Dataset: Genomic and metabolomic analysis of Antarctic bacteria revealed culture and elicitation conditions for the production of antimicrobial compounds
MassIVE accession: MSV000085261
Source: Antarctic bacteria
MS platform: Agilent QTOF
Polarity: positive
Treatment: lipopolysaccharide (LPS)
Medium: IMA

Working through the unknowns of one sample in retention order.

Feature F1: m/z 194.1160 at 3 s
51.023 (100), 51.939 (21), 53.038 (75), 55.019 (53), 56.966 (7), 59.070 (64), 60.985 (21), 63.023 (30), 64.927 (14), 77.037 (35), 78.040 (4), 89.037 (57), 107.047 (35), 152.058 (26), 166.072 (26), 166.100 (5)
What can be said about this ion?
Best ion formula, uncertain: C11H16NO2+.
Fragment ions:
51.023 C4H3+ (C7H13NO2 lost)
53.038 C4H5+ (C7H11NO2 lost)
55.019 C3H3O+ (C8H13NO lost)
63.023 C5H3+ (C6H13NO2 lost)
77.037 C6H5+ (C5H11NO2 lost)
89.037 C7H5+ (C4H11NO2 lost)

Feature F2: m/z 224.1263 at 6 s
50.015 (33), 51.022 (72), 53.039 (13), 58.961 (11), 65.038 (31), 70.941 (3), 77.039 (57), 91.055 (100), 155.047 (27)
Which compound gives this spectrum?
Ion formula C12H18NO3+; adduct and structure open. This scan alone may not settle the call.
Fragment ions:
51.022 C4H3+ (C8H15NO3 lost)
53.039 C4H5+ (C8H13NO3 lost)
65.038 C5H5+ (C7H13NO3 lost)
77.039 C6H5+ (C6H13NO3 lost)
91.055 C7H7+ (C5H11NO3 lost)

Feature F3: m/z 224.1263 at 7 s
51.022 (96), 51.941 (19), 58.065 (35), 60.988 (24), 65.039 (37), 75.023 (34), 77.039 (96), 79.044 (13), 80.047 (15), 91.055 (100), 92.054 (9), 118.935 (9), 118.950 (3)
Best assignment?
Ion formula C12H18NO3+; adduct and structure open. This scan alone may not settle the call.
Fragment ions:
51.022 C4H3+ (C8H15NO3 lost)
58.065 C3H8N+ (C9H10O3 lost)
65.039 C5H5+ (C7H13NO3 lost)
77.039 C6H5+ (C6H13NO3 lost)
91.055 C7H7+ (C5H11NO3 lost)

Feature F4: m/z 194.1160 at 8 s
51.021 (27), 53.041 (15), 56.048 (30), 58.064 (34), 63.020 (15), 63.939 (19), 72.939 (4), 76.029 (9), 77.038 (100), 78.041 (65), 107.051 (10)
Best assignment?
Likely formula C11H15NO2 ([M+H]+, ion C11H16NO2+).
Fragment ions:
51.021 C4H3+ (C7H13NO2 lost)
56.048 C3H6N+ (C8H10O2 lost)
58.064 C3H8N+ (C8H8O2 lost)
77.038 C6H5+ (C5H11NO2 lost)

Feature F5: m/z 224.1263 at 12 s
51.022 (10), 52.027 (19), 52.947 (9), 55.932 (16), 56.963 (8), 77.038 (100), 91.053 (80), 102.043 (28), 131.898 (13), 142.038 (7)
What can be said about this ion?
Ion formula C12H18NO3+; adduct and structure open. This scan alone may not settle the call.
Fragment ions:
51.022 C4H3+ (C8H15NO3 lost)
77.038 C6H5+ (C6H13NO3 lost)
91.053 C7H7+ (C5H11NO3 lost)

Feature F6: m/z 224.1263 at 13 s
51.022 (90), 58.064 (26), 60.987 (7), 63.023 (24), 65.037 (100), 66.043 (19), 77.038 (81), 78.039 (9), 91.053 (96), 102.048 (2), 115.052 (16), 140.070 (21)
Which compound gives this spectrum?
Ion formula C12H18NO3+; adduct and structure open. This scan alone may not settle the call.
Fragment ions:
51.022 C4H3+ (C8H15NO3 lost)
58.064 C3H8N+ (C9H10O3 lost)
63.023 C5H3+ (C7H15NO3 lost)
65.037 C5H5+ (C7H13NO3 lost)
77.038 C6H5+ (C6H13NO3 lost)
91.053 C7H7+ (C5H11NO3 lost)
115.052 C9H7+ (C3H11NO3 lost)
140.070 C7H10NO2+ (C5H8O lost)

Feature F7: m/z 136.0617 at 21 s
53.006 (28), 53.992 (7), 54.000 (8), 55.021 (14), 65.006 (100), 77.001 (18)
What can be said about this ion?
Best ion formula, uncertain: C5H6N5+. This scan alone may not settle the call. Some main peaks are unassigned, so the spectrum may be mixed.

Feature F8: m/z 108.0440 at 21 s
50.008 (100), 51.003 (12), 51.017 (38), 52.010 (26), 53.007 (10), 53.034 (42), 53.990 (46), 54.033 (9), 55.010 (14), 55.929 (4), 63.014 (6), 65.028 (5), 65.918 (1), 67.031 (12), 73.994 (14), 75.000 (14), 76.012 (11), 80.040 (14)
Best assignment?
Best ion formula, uncertain: C6H6NO+. This scan alone may not settle the call. Some main peaks are unassigned, so the spectrum may be mixed.

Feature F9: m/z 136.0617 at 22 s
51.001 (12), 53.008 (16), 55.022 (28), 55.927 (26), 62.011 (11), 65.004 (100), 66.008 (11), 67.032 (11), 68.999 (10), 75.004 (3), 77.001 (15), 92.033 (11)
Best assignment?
Best ion formula, uncertain: C5H6N5+. This scan alone may not settle the call. Some main peaks are unassigned, so the spectrum may be mixed.

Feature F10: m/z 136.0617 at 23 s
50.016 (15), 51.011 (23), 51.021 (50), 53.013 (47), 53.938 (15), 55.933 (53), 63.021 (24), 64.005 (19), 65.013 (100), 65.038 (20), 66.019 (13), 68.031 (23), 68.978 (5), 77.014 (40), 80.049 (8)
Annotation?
Ion formula C5H6N5+; adduct and structure open. This scan alone may not settle the call.
Fragment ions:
53.013 C2HN2+ (C3H5N3 lost)
65.013 C3HN2+ (C2H5N3 lost)
77.014 C4HN2+ (CH5N3 lost)

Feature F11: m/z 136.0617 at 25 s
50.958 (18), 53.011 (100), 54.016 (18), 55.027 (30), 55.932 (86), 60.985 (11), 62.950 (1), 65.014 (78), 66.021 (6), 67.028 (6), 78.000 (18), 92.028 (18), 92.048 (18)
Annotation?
Ion formula C5H6N5+; adduct and structure open. This scan alone may not settle the call. Some main peaks are unassigned, so the spectrum may be mixed.

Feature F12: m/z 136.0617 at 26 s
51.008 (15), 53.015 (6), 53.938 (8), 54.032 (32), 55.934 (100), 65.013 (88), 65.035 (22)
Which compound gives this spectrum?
Ion formula C5H6N5+; adduct and structure open. Some main peaks are unassigned, so the spectrum may be mixed.

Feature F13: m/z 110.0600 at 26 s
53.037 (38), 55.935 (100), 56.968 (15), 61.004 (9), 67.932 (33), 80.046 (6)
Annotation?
Ion formula C6H8NO+; adduct and structure open. Some main peaks are unassigned, so the spectrum may be mixed.

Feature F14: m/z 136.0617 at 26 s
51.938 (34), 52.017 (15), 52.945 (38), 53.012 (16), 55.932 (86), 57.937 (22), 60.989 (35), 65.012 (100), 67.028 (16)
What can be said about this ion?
Ion formula C5H6N5+; adduct and structure open. Some main peaks are unassigned, so the spectrum may be mixed.

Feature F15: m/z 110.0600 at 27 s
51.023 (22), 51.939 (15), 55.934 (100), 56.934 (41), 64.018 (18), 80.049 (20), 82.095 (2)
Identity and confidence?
Likely formula C6H7NO ([M+H]+, ion C6H8NO+). Some main peaks are unassigned, so the spectrum may be mixed.

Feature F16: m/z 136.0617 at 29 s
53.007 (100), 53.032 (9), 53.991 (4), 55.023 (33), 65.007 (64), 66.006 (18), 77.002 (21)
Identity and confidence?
Best ion formula, uncertain: C5H6N5+. This scan alone may not settle the call. Some main peaks are unassigned, so the spectrum may be mixed.

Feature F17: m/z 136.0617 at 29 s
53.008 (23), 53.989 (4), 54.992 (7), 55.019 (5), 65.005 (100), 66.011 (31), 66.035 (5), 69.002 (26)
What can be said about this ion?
Best ion formula, uncertain: C5H6N5+. This scan alone may not settle the call. Some main peaks are unassigned, so the spectrum may be mixed.

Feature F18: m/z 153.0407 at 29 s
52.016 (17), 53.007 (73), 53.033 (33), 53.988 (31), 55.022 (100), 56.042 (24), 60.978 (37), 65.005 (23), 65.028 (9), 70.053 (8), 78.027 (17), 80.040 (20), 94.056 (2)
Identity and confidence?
Best ion formula, uncertain: C5H5N4O2+. This scan alone may not settle the call. Some main peaks are unassigned, so the spectrum may be mixed.

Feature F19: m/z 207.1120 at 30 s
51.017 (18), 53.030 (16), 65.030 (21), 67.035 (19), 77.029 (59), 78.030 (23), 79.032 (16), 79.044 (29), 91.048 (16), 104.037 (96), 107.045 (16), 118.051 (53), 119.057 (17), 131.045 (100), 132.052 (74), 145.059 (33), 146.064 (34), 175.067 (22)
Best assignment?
Best ion formula, uncertain: C11H15N2O2+. This scan alone may not settle the call. Some main peaks are unassigned, so the spectrum may be mixed.

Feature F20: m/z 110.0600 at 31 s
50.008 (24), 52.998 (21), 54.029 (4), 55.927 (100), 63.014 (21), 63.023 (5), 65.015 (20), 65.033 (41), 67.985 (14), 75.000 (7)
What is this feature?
Ion formula C6H8NO+; adduct and structure open. This scan alone may not settle the call. Some main peaks are unassigned, so the spectrum may be mixed.

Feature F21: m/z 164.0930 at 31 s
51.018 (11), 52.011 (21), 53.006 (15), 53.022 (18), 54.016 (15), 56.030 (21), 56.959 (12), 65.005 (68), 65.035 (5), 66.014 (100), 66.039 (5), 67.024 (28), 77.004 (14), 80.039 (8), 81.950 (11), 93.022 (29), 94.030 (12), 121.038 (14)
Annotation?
Best ion formula, uncertain: C7H10N5+. This scan alone may not settle the call. Some main peaks are unassigned, so the spectrum may be mixed.

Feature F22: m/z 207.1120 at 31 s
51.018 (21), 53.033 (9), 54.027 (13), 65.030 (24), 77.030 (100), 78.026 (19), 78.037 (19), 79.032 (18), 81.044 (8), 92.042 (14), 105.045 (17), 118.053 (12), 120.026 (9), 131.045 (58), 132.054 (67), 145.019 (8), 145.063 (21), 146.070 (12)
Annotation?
Best ion formula, uncertain: C11H15N2O2+. This scan alone may not settle the call. Some main peaks are unassigned, so the spectrum may be mixed.

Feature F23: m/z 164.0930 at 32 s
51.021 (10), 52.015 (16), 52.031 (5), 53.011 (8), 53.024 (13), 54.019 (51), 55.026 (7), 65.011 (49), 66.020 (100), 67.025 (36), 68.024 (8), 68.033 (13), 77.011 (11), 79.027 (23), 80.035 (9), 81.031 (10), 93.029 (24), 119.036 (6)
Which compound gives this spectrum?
Ion formula C7H10N5+; adduct and structure open. This scan alone may not settle the call. Some main peaks are unassigned, so the spectrum may be mixed.

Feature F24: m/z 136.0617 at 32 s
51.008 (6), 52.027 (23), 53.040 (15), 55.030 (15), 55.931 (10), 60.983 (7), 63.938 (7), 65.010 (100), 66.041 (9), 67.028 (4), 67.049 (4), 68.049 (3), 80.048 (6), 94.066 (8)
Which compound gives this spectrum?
Ion formula C5H6N5+; adduct and structure open. Some main peaks are unassigned, so the spectrum may be mixed.

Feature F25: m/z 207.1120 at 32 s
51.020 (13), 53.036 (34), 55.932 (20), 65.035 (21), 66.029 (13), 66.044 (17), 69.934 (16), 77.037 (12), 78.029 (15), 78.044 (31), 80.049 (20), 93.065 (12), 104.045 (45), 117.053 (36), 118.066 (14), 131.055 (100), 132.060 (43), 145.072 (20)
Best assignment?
Likely formula C11H14N2O2 ([M+H]+, ion C11H15N2O2+). Some main peaks are unassigned, so the spectrum may be mixed.
